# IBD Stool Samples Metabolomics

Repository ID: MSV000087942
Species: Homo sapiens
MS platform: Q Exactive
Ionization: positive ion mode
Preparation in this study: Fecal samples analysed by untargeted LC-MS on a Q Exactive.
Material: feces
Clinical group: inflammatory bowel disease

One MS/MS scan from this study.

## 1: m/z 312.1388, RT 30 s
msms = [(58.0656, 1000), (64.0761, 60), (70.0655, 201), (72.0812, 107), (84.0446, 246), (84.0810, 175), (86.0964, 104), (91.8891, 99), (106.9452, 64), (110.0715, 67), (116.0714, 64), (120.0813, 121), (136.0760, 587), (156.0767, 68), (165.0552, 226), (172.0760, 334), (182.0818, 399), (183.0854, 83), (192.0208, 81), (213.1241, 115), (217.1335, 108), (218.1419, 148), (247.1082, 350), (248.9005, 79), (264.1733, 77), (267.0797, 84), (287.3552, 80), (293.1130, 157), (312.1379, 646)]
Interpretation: Small ions: 136.0760 C8H10NO+, 84.0810 C5H10N+, 84.0446 C4H6NO+, 70.0655 C4H8N+, 58.0656 C3H8N+. No formula scored well. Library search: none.
